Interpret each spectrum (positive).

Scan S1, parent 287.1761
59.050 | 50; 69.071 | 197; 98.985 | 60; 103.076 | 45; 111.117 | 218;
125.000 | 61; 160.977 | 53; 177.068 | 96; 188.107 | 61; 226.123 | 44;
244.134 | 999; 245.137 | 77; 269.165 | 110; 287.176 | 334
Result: Fragments with one fitting formula: 111.117 C8H15+. RT 25.2 min.

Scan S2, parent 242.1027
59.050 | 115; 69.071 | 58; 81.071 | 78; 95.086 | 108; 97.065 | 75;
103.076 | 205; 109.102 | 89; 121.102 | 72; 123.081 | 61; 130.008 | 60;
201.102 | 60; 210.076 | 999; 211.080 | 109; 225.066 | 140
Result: Fragments with one fitting formula: 123.081 C8H11O+, 109.102 C8H13+, 103.076 C5H11O2+, 97.065 C6H9O+, 95.086 C7H11+. RT 25.2 min.

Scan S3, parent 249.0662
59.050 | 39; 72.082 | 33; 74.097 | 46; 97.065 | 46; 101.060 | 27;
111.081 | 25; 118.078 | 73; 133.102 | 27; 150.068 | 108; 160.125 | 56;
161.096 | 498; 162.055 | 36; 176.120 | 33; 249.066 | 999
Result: Fragments with one fitting formula: 133.102 C10H13+, 111.081 C7H11O+, 97.065 C6H9O+. RT 25.3 min.

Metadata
Species: Aspergillus terreus
Mass spectrometer: Q Exactive
Study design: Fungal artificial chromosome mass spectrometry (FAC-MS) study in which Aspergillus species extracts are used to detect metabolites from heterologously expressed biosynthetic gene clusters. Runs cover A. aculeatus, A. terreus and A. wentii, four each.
Data set: FAC-MS A terreus
Repository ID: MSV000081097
